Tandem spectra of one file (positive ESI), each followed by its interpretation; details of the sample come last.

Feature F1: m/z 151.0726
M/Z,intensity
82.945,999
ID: Composition C7H12NaO2+; not identified further. This ion alone may not settle the call. Much of the strong signal is not assigned to this ion. The spectrum may be mixed. RT = 0.7 min Collision energy 40.

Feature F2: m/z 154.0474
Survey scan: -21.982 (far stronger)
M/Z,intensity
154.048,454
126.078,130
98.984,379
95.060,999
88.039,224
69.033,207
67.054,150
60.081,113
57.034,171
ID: Best ion formula, uncertain: C5H9NNaO3+. This ion alone may not settle the call. Much of the strong signal is not assigned to this ion. RT = 0.7 min Collision energy 40.

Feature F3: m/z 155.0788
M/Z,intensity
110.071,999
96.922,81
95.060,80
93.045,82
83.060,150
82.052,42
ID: Best ion formula, uncertain: C5H12N2NaO2+. The spectrum may be mixed. RT = 0.7 min Collision energy 40.

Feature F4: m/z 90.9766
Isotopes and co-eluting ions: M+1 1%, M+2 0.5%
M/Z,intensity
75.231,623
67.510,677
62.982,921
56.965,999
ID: Reads as inorganic or metal-containing ion. A better scan would help confirm this. RT = 0.7 min Collision energy 40.

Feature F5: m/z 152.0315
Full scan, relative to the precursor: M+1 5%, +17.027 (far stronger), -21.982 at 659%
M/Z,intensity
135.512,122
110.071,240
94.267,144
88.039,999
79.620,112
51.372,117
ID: Composition C5H7NNaO3+; not identified further. This ion alone may not settle the call. RT = 0.7 min Collision energy 40.
Peak assignments: 88.039 = C3H6NO2+ (C2HNaO lost)

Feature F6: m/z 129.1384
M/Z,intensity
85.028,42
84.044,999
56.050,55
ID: Composition C7H17N2+; not identified further. A better scan would help confirm this. Much of the strong signal is not assigned to this ion. The spectrum may be mixed. RT = 0.7 min Collision energy 40.

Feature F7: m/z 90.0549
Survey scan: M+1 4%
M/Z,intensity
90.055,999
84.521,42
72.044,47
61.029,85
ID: C3H8NO2+; most likely C3H7NO2 as [M+H]+. No structure assigned. RT = 0.7 min Collision energy 40.
Peak assignments: 61.029 = C2H5O2+ (CH3N lost); 72.044 = C3H6NO+ (H2O lost); 90.055 = C3H8NO2+ (precursor)
Structure candidates for C3H7NO2 [M+H]+, most likely first: beta-Alanine, NCCC(=O)O 0.49; aminomethyl acetate, CC(=O)OCN 0.04; something else 0.47

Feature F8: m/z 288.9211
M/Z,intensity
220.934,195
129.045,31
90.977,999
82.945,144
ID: Reads as inorganic or metal-containing ion. RT = 0.7 min Collision energy 40.

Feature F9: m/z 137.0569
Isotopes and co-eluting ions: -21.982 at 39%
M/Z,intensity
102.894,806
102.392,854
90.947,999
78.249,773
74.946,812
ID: Composition C6H10NaO2+; not identified further. This ion alone may not settle the call. Much of the strong signal is not assigned to this ion. RT = 0.7 min Collision energy 40.

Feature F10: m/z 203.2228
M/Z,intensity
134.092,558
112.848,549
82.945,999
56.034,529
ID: Best ion formula, uncertain: C10H27N4+. The spectrum may be mixed. RT = 0.7 min Collision energy 40.

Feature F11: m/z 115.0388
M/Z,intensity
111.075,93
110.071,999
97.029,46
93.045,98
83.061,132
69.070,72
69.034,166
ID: Best ion formula, uncertain: C5H7O3+. Much of the strong signal is not assigned to this ion. The spectrum may be mixed. RT = 0.7 min Collision energy 40.

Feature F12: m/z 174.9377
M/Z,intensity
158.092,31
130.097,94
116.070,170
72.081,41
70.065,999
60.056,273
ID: Formula: undetermined. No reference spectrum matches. RT = 0.7 min Collision energy 40.

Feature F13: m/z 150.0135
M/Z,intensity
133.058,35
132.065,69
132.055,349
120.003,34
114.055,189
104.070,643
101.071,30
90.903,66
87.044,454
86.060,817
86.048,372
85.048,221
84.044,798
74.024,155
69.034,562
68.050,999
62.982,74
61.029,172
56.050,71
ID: Reads as inorganic or metal-containing ion. A better scan would help confirm this. The spectrum may be mixed. RT = 0.7 min Collision energy 40.

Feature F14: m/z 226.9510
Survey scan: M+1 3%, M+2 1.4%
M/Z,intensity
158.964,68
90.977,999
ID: Reads as salt cluster ion (C3HO4F3Na3+). RT = 0.7 min Collision energy 40.

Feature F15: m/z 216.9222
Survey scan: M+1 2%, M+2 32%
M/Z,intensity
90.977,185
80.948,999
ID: Reads as salt cluster ion (C2O2ClF3Na3+). RT = 0.7 min Collision energy 40.

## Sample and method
Species: Canis lupus familiaris
Acquired on: Thermo Q Exactive Orbitrap
Run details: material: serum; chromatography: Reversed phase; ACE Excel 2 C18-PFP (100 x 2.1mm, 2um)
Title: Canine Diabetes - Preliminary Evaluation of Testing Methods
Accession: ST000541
